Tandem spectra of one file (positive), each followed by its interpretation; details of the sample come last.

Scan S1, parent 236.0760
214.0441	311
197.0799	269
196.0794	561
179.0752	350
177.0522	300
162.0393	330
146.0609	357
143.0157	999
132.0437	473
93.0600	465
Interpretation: [M+H]+ of C12H13NO2S; best candidate, uncertain: carboxin, CC1=C(C(=O)Nc2ccccc2)SCCO1. Much of the strong signal is not assigned to this ion. Observed at 263 s.

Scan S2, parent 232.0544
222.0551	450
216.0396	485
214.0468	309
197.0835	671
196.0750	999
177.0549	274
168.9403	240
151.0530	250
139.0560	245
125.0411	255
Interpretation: Ion formula probably C13H11ClNO+. Much of the strong signal is not assigned to this ion. Observed at 263 s.

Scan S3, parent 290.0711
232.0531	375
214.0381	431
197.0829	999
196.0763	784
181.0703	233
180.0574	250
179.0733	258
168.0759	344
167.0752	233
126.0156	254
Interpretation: Likely formula C14H12ClN3O2 ([M+H]+, ion C14H13ClN3O2+). Observed at 264 s.
Candidates for C14H12ClN3O2 [M+H]+, with the chance of each: 3-chloro-6H-benzo[b][1,4]benzoxazepine-5-carbohydrazide, NNC(=O)N1Cc2ccccc2Oc2ccc(Cl)cc21, p=0.31; 8-chloro-6H-benzo[b][1,4]benzoxazepine-5-carbohydrazide, NNC(=O)N1Cc2cc(Cl)ccc2Oc2ccccc21, p=0.05; something else, p=0.64
Peak assignments: 168.0759 = C7H10N3O2+; 180.0574 = C10H11ClN+; 196.0763 = C13H10NO+; 214.0381 = C8H9ClN3O2+; 232.0531 = C13H11ClNO+

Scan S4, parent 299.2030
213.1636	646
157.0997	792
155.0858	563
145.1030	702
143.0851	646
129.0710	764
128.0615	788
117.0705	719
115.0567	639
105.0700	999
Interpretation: Tentatively norethindrone, C#CC1(O)CCC2C3CC=C4CC(=O)CCC4C3CCC21C or a related isomer (C20H26O2, [M+H]+). Observed at 309 s.
Candidates for C20H26O2 [M+H]+, with the chance of each: norethindrone, C#CC1(O)CCC2C3CC=C4CC(=O)CCC4C3CCC21C, p=0.35; something else, p=0.65
Peak assignments: 105.0700 = C8H9+; 117.0705 = C9H9+; 129.0710 = C10H9+; 143.0851 = C11H11+; 155.0858 = C12H11+; 157.0997 = C12H13+; 213.1636 = C16H21+

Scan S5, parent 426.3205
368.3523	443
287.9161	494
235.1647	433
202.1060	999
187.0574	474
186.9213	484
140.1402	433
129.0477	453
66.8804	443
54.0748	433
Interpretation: Ion formula probably C24H44NO5+. Much of the strong signal is not assigned to this ion. Observed at 364 s.

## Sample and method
Acquired on: maXis
Dose: 10 µM
Run type: standard
Extract: methanol
Title: NIH Pharmacologically Active Library
